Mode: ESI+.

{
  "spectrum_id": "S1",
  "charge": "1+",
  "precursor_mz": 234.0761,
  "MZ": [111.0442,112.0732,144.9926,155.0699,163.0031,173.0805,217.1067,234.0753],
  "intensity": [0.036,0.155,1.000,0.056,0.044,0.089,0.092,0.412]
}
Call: Tentatively C[N+](C)(CCO)CCCS(=O)(=O)[O-] (C7H17NO4S, [M+Na]+). Likely class: Organic sulfonic acids and derivatives. Estimated probability 0.59. RT 11.3 min. CE 35.
Assigned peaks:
- 112.0732 C4H11NNaO+
- 144.9926 C3H6NaO3S+ loss of C4H11NO
- 163.0031 C3H8NaO4S+ loss of C4H9N
- 234.0753 precursor
Chance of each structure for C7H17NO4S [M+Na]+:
- C[N+](C)(CCO)CCCS(=O)(=O)[O-] 59%
- something else 41%

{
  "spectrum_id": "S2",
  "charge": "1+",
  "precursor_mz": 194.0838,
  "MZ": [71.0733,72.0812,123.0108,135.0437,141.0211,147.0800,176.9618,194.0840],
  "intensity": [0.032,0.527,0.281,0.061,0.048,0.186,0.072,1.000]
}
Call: Best ion formula, uncertain: C7H16NO3S+. Estimated probability 0.77. RT 10.4 min. CE 35.
Assigned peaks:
- 72.0812 C4H10N+
- 123.0108 C3H7O3S+ loss of C4H9N
- 194.0840 precursor

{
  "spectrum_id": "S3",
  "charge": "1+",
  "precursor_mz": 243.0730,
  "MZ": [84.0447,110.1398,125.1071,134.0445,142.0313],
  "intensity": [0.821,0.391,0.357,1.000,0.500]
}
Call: Ion formula C6H16N2O6P+; adduct and structure open. This scan alone may not settle the call. RT 10.3 min. CE 35.

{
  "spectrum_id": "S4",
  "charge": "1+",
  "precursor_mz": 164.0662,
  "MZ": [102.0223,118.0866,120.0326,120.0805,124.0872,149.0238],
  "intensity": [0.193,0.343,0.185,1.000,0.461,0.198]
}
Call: Formula: undetermined. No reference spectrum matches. RT 10.3 min. CE 35.

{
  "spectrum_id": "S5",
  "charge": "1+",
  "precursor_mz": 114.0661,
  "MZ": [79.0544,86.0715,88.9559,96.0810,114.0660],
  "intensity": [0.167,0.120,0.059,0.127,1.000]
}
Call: Best ion formula, uncertain: C4H8N3O+. The spectrum may be mixed. RT 11.0 min. CE 35.

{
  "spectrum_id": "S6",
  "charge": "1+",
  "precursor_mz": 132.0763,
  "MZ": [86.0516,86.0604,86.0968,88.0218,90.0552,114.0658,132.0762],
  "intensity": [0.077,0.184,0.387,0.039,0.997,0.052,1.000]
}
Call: By mass alone: 90.0552 C3H8NO2+, 86.0604 C4H8NO+. Formula: undetermined. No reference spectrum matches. RT 10.7 min. CE 35.

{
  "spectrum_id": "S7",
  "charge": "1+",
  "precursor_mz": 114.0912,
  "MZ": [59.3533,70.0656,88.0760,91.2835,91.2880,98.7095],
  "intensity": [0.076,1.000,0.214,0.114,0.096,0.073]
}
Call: C6H12NO+; most likely C6H11NO as [M+H]+. No structure assigned. Estimated probability 0.86. RT 10.6 min. CE 35.
Assigned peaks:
- 70.0656 C4H8N+ loss of C2H4O
- 88.0760 C4H10NO+ loss of C2H2
Chance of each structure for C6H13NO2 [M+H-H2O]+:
- 4-(2-Hydroxyethyl)morpholine, OCCN1CCOCC1 16%
- something else 84%

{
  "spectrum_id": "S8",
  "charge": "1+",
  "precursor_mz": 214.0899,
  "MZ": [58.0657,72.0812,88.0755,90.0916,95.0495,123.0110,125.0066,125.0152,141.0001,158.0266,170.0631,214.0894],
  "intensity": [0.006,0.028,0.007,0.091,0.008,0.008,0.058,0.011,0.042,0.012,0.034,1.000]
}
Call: Best ion formula, uncertain: C7H18NO4S+. What was isolated is the M+2 isotope of that ion. RT 11.3 min. CE 35.

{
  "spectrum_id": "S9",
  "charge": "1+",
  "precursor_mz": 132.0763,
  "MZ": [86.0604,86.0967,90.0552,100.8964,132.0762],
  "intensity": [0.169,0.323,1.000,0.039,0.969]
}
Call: Tentatively Creatine, CN(CC(=O)O)C(=N)N (C4H9N3O2, [M+H]+). Likely class: Carboxylic acids and derivatives. Estimated probability 0.68. RT 10.3 min. CE 35.
Assigned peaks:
- 90.0552 C3H8NO2+ loss of CH2N2
- 132.0762 precursor
Chance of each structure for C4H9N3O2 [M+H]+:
- Creatine, CN(CC(=O)O)C(=N)N 68%
- something else 32%

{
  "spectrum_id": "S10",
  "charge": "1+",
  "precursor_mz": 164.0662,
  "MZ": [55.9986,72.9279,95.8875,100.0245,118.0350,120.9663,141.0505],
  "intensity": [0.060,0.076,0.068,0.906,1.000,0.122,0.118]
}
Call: Probably not a sample metabolite as such: magnesium adduct ion, MgC6H10N3O+. Estimated probability 0.65. RT 11.1 min. CE 35.

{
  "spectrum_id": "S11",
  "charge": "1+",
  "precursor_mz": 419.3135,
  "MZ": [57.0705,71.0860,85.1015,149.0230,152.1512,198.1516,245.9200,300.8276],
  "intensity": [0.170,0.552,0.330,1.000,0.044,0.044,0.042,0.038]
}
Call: Formula candidates: C26H43O4+ 0.89. Under C26H43O4+: assigned ions: 149.0230 C8H5O3+, 85.1015 C6H13+, 71.0860 C5H11+, 57.0705 C4H9+. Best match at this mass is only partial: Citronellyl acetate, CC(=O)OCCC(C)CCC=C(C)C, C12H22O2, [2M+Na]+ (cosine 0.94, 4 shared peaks). RT 11.1 min. CE 35.

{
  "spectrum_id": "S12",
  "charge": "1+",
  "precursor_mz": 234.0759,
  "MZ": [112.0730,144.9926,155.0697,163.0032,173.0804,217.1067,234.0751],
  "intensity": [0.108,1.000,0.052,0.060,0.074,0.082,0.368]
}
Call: Tentatively C[N+](C)(CCO)CCCS(=O)(=O)[O-] (C7H17NO4S, [M+Na]+). Likely class: Organic sulfonic acids and derivatives. Estimated probability 0.59. RT 10.9 min. CE 35.
Assigned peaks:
- 112.0730 C4H11NNaO+
- 144.9926 C3H6NaO3S+ loss of C4H11NO
- 163.0032 C3H8NaO4S+ loss of C4H9N
- 234.0751 precursor
Chance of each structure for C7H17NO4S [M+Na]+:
- C[N+](C)(CCO)CCCS(=O)(=O)[O-] 59%
- something else 41%

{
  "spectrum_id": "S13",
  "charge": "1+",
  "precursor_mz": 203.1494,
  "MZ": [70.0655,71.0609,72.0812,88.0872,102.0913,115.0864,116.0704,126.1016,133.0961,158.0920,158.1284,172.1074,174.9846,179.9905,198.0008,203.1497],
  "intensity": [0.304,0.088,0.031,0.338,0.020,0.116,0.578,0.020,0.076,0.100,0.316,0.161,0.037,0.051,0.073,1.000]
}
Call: Tentatively Symmetric dimethylarginine, CN=C(NC)NCCCC(N)C(=O)O (C8H18N4O2, [M+H]+). Likely class: Carboxylic acids and derivatives. Estimated probability 0.52. RT 10.7 min. CE 35.
Assigned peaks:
- 70.0655 C4H8N+
- 71.0609 C3H7N2+
- 72.0812 C4H10N+
- 88.0872 C3H10N3+
- 115.0864 C5H11N2O+ loss of C3H8N2O
- 116.0704 C5H10NO2+ loss of C3H9N3
- 133.0961 C5H13N2O2+ loss of C3H6N2
- 158.0920 C6H12N3O2+ loss of C2H7N
- 158.1284 C7H16N3O+ loss of CH3NO
- 172.1074 C7H14N3O2+ loss of CH5N
- 203.1497 precursor
Chance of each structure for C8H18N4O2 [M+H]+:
- Symmetric dimethylarginine, CN=C(NC)NCCCC(N)C(=O)O 52%
- N,N-dimethylarginine, [H]N=C(NCCCC(N)C(=O)O)N(C)C 12%
- something else 36%

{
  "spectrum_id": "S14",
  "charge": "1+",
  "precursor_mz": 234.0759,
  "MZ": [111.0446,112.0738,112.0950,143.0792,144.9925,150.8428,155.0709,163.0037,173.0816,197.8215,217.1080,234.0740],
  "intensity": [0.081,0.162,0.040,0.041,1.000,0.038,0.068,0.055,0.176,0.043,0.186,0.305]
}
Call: Tentatively C[N+](C)(CCO)CCCS(=O)(=O)[O-] (C7H17NO4S, [M+Na]+). Likely class: Organic sulfonic acids and derivatives. Estimated probability 0.59. RT 10.5 min. CE 35.
Assigned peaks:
- 111.0446 C6H7O2+
- 112.0738 C4H11NNaO+
- 144.9925 C3H6NaO3S+ loss of C4H11NO
- 163.0037 C3H8NaO4S+ loss of C4H9N
- 234.0740 precursor
Chance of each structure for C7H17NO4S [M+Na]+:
- C[N+](C)(CCO)CCCS(=O)(=O)[O-] 59%
- something else 41%

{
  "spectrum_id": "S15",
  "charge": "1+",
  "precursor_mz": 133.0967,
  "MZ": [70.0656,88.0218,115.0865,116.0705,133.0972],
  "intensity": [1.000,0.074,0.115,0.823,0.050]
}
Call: Likely Ornithine, NCCCC(N)C(=O)O (C5H12N2O2, [M+H]+). Likely class: Carboxylic acids and derivatives. Estimated probability 0.83. RT 11.0 min. CE 35.
Assigned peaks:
- 70.0656 C4H8N+ loss of CH5NO2
- 115.0865 C5H11N2O+ loss of H2O
- 116.0705 C5H10NO2+ loss of NH3
- 133.0972 precursor
Chance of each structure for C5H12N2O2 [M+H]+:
- Ornithine, NCCCC(N)C(=O)O 83%
- something else 17%

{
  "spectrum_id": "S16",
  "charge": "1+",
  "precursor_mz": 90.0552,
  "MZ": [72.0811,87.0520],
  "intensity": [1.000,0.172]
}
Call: Best ion formula, uncertain: C3H8NO2+. This scan alone may not settle the call. Some main peaks are unassigned, so the spectrum may be mixed. RT 11.2 min. CE 35.

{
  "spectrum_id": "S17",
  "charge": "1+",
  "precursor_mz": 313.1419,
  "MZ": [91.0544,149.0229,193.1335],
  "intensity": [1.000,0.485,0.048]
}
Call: Likely Benzyl butyl phthalate, CCCCOC(=O)c1ccccc1C(=O)OCc1ccccc1 or a close isomer (C19H20O4, [M+H]+). Likely class: Benzene and substituted derivatives. Estimated probability 0.86. RT 11.0 min. CE 35.
Assigned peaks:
- 91.0544 C7H7+
- 149.0229 C8H5O3+
Chance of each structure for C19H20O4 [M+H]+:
- Benzyl butyl phthalate, CCCCOC(=O)c1ccccc1C(=O)OCc1ccccc1 86%
- something else 14%

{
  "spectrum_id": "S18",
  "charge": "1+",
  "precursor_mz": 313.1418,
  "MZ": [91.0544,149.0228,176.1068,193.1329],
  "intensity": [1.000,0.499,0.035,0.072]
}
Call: Likely Benzyl butyl phthalate, CCCCOC(=O)c1ccccc1C(=O)OCc1ccccc1 or a close isomer (C19H20O4, [M+H]+). Likely class: Benzene and substituted derivatives. Estimated probability 0.86. RT 10.5 min. CE 35.
Assigned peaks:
- 91.0544 C7H7+
- 149.0228 C8H5O3+
Chance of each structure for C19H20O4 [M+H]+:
- Benzyl butyl phthalate, CCCCOC(=O)c1ccccc1C(=O)OCc1ccccc1 86%
- something else 14%

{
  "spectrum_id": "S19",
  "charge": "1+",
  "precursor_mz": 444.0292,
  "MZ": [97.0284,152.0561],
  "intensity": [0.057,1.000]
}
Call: Likely Guanosine diphosphate, Nc1nc(=O)c2ncn(C3OC(COP(=O)(O)OP(=O)(O)O)C(O)C3O)c2[nH]1 (C10H15N5O11P2, [M+H]+). Likely class: Purine nucleotides. Estimated probability 0.74. RT 10.6 min. CE 35.
Assigned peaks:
- 97.0284 C5H5O2+
Chance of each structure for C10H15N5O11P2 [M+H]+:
- Guanosine diphosphate, Nc1nc(=O)c2ncn(C3OC(COP(=O)(O)OP(=O)(O)O)C(O)C3O)c2[nH]1 74%
- something else 26%

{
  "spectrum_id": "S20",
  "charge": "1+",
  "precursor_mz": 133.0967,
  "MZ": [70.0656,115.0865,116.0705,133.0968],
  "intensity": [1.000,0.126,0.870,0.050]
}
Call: Likely Ornithine, NCCCC(N)C(=O)O (C5H12N2O2, [M+H]+). Likely class: Carboxylic acids and derivatives. Estimated probability 0.83. RT 11.4 min. CE 35.
Assigned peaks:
- 70.0656 C4H8N+ loss of CH5NO2
- 115.0865 C5H11N2O+ loss of H2O
- 116.0705 C5H10NO2+ loss of NH3
- 133.0968 precursor
Chance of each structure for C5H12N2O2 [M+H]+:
- Ornithine, NCCCC(N)C(=O)O 83%
- something else 17%

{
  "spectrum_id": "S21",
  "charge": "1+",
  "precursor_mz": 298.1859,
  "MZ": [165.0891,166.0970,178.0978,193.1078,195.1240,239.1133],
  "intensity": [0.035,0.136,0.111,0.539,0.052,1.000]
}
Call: Best ion formula, uncertain: C13H24N5O3+. Likely class: Carboxylic acids and derivatives. Estimated probability 0.76. RT 11.2 min. CE 35.
Assigned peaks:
- 166.0970 C8H12N3O+
- 178.0978 C9H12N3O+
- 193.1078 C9H13N4O+
- 195.1240 C9H15N4O+
- 239.1133 C10H15N4O3+ loss of C3H9N
Chance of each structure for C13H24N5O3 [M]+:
- Diphthamide, C[N+](C)(C)C(CCc1nc(CC(N)C(=O)O)c[nH]1)C(N)=O 26%
- something else 74%

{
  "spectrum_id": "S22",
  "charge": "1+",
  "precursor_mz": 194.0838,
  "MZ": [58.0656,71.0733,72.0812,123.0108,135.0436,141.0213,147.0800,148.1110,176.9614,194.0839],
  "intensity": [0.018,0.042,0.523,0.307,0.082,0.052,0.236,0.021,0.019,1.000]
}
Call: Best ion formula, uncertain: C7H16NO3S+. Estimated probability 0.77. RT 10.9 min. CE 35.
Assigned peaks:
- 72.0812 C4H10N+
- 123.0108 C3H7O3S+ loss of C4H9N
- 194.0839 precursor

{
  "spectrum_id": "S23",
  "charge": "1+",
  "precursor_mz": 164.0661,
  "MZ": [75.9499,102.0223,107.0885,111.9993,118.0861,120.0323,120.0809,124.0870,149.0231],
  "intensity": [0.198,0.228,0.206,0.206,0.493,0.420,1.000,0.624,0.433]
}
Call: Formula: undetermined. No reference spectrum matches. RT 10.7 min. CE 35.

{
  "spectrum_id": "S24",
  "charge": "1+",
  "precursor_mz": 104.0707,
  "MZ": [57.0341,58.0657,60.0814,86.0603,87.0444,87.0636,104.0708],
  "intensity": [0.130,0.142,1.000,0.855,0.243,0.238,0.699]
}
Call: C4H10NO2+; most likely C4H9NO2 as [M+H]+. No structure assigned. Estimated probability 0.85. The spectrum may be mixed. RT 11.1 min. CE 35.
Assigned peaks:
- 57.0341 C3H5O+ loss of CH5NO
- 58.0657 C3H8N+ loss of CH2O2
- 60.0814 C3H10N+ loss of CO2
- 86.0603 C4H8NO+ loss of H2O
- 87.0444 C4H7O2+ loss of NH3
- 104.0708 precursor

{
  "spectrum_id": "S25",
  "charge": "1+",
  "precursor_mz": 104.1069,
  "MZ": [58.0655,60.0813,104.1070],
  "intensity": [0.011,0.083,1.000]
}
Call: Best ion formula, uncertain: C5H14NO+. Estimated probability 0.70. RT 10.6 min. CE 35.
Assigned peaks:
- 58.0655 C3H8N+ loss of C2H6O
- 60.0813 C3H10N+ loss of C2H4O
- 104.1070 precursor

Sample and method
Species: Mus musculus
Acquired on: Thermo Q Exactive Orbitrap
Genotype: wild type dam
Material: fetal brain
Health: normal pregnancy (euglycemic)
Treatment: 13C-glucose infusion of dam for 3 hours
Time: embryonic day 18
Dataset: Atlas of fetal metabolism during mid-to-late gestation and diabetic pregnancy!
